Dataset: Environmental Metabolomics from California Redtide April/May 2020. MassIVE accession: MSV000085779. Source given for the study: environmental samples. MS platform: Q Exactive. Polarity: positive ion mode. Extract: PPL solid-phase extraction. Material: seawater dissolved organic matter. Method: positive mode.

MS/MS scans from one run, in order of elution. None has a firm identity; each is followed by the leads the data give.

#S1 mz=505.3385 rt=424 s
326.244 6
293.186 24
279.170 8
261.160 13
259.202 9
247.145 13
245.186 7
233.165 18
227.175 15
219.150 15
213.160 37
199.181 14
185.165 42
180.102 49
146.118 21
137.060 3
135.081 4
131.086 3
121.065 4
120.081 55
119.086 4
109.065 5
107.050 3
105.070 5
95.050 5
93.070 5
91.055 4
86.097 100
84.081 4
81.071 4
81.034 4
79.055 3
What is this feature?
Ion C27H45N4O5+, likely [M+H]+ of C27H44N4O5; structure open. Likely class: Polypeptides. Estimated probability 0.99.
Structure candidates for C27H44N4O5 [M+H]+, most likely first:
- 0.06 COC(=O)C(Cc1ccccc1)NC(=O)C(CC(C)C)NC(=O)C(CC(C)C)NC(=O)C(N)C(C)C (in silico)
- 0.04 COC(=O)C(Cc1ccccc1)NC(=O)C(CC(C)C)NC(=O)C(NC(=O)C(N)CC(C)C)C(C)C (in silico)
- 0.90 not listed

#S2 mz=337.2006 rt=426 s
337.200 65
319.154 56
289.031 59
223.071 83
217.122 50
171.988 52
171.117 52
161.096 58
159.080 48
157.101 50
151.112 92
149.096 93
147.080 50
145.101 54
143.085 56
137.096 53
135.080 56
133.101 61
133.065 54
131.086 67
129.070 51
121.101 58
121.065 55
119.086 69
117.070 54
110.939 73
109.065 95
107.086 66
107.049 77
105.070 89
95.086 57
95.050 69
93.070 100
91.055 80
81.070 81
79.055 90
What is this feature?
Ion C19H29O5+, likely [M+H]+ of C19H28O5; structure open. Estimated probability 0.88.

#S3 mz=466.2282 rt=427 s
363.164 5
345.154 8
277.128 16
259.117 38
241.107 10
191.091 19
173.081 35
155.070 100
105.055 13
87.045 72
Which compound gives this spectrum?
[M+NH4]+ of C20H32O11, probably CC(O)CC(=O)OC(C)CC(=O)OC(C)CC(=O)OC(C)CC(=O)OC(C)CC(=O)O. Likely class: Carboxylic acids and derivatives. Estimated probability 0.74.
Structure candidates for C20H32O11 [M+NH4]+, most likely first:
- 0.74 CC(O)CC(=O)OC(C)CC(=O)OC(C)CC(=O)OC(C)CC(=O)OC(C)CC(=O)O
- 0.26 not listed

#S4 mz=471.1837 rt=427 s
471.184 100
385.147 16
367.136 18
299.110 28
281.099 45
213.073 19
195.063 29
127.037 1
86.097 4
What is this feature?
[M+Na]+ of C20H32O11, probably CC(O)CC(=O)OC(C)CC(=O)OC(C)CC(=O)OC(C)CC(=O)OC(C)CC(=O)O. Likely class: Carboxylic acids and derivatives. Estimated probability 0.77.
Structure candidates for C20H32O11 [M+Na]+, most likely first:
- 0.77 CC(O)CC(=O)OC(C)CC(=O)OC(C)CC(=O)OC(C)CC(=O)OC(C)CC(=O)O
- 0.23 not listed

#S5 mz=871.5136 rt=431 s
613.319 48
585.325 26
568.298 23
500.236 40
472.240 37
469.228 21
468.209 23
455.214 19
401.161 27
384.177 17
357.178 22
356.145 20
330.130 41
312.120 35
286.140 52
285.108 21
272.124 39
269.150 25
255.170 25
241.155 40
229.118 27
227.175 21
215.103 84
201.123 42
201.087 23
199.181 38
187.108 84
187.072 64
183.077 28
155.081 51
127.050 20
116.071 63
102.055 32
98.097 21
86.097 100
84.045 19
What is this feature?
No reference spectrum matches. No formula scored well. Low-mass fragments fit 155.081 C7H11N2O2+, 127.050 C5H7N2O2+, 116.071 C5H10NO2+, 102.055 C4H8NO2+, 98.097 C6H12N+, 86.097 C5H12N+, 84.045 C4H6NO+.

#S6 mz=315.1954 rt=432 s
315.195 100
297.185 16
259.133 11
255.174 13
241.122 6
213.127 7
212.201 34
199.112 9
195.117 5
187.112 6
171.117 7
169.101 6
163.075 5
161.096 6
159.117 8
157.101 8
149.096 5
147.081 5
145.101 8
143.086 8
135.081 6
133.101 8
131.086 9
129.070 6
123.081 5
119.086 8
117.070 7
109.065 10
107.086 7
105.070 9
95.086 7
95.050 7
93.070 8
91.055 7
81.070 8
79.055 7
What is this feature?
Ion formula C20H27O3+; adduct and structure open. Estimated probability 1.00.

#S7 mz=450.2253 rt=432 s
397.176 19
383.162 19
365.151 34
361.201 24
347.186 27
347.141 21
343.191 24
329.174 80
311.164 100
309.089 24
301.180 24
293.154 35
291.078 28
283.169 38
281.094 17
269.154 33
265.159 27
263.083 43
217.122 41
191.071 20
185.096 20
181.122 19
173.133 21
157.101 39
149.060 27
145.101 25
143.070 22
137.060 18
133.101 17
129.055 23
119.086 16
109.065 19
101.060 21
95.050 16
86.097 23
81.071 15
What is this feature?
Probably not a sample metabolite as such: calcium adduct ion, CaC18H38N2O8+. Estimated probability 0.58.

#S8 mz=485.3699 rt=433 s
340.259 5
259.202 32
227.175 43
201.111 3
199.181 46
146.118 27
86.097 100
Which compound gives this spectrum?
[M+H]+ of C25H48N4O5; a weak lead is COC(=O)C(CC(C)C)NC(=O)C(CC(C)C)NC(=O)C(CC(C)C)NC(=O)C(N)CC(C)C or something close to it. Likely class: Polypeptides. Estimated probability 0.50.
Structure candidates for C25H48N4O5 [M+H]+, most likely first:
- 0.34 COC(=O)C(CC(C)C)NC(=O)C(CC(C)C)NC(=O)C(CC(C)C)NC(=O)C(N)CC(C)C
- 0.66 not listed

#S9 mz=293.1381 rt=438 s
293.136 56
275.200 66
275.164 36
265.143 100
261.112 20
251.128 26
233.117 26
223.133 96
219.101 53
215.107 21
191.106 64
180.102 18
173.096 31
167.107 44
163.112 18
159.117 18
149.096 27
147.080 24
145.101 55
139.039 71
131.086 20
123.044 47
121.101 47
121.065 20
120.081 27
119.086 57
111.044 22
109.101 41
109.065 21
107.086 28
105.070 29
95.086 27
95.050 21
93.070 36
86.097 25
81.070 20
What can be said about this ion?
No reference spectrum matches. No formula scored well. Losses from the precursor: CO to 265.143, C2H2O to 251.128, C2H4O2 to 233.117, C6H10O4 to 147.080. Low-mass fragments fit 145.101 C11H13+, 139.039 C7H7O3+, 123.044 C7H7O2+, 121.101 C9H13+, 119.086 C9H11+, 109.101 C8H13+, 105.070 C8H9+, 93.070 C7H9+.

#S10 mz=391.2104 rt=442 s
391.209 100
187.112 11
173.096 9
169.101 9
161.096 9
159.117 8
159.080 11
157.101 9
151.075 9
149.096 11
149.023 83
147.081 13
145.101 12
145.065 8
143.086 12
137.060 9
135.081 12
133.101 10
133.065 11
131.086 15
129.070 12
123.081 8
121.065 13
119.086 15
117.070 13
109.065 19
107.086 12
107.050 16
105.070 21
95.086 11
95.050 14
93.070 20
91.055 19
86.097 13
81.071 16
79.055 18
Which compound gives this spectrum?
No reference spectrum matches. No formula scored well. Low-mass fragments fit 131.086 C10H11+, 119.086 C9H11+, 109.065 C7H9O+, 107.050 C7H7O+, 105.070 C8H9+, 95.050 C6H7O+, 93.070 C7H9+, 91.055 C7H7+.

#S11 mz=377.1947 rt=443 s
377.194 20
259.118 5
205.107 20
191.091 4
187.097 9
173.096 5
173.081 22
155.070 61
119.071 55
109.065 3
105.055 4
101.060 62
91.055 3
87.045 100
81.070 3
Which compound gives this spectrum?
Ion formula probably C21H29O6+. Estimated probability 0.79.

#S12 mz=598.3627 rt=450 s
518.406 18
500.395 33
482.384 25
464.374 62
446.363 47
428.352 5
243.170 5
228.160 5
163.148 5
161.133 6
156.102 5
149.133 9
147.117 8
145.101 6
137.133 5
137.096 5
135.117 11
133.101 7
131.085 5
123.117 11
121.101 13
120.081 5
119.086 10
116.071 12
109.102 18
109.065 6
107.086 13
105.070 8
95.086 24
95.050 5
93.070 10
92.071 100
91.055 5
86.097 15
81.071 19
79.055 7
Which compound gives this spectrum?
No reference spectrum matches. No formula scored well. Losses from the precursor: SO3 to 518.406. Low-mass fragments fit 135.117 C10H15+, 121.101 C9H13+, 116.071 C5H10NO2+, 109.102 C8H13+, 107.086 C8H11+, 95.086 C7H11+, 92.071 C3H10NO2+, 86.097 C5H12N+.

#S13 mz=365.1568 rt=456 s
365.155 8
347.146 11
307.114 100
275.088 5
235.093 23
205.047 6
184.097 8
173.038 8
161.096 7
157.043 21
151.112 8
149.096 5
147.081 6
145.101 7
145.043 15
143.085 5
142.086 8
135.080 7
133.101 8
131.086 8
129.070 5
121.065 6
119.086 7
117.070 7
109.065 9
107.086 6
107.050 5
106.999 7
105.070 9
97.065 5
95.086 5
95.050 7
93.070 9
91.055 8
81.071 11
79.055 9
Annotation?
Ion formula probably C15H29N2O4S2+. Estimated probability 0.59.

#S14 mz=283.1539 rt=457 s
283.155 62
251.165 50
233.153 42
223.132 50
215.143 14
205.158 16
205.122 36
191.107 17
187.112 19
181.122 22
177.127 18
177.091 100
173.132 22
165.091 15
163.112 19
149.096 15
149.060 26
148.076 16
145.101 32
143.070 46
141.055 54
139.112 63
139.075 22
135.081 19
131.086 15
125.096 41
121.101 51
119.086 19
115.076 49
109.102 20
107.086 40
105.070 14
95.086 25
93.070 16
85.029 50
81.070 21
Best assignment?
Ion C15H23O5+, likely [M+H]+ of C15H22O5; structure open. Estimated probability 0.78.
Structure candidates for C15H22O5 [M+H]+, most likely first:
- 0.12 artemisinin, CC1CCC2C(C)C(=O)OC3OC4(C)CCC1C32OO4
- 0.88 not listed

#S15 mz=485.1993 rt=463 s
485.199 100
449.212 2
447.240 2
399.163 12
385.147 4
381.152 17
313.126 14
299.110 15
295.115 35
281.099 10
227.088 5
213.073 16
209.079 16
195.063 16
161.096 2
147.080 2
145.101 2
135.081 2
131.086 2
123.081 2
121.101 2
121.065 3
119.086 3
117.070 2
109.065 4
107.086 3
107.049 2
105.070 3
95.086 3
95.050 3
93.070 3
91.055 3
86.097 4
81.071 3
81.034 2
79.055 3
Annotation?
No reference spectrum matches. No formula scored well. Low-mass fragments fit 121.065 C8H9O+, 119.086 C9H11+, 109.065 C7H9O+, 105.070 C8H9+, 95.050 C6H7O+, 93.070 C7H9+, 91.055 C7H7+, 86.097 C5H12N+.

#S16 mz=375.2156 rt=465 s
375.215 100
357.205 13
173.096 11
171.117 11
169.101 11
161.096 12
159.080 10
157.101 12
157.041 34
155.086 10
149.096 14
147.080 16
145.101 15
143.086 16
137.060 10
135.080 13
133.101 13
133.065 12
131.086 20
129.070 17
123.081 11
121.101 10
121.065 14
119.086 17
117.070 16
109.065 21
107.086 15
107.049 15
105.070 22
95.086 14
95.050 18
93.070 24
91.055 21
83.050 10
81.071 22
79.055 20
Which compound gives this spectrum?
Ion formula C22H31O5+; adduct and structure open. Estimated probability 1.00.
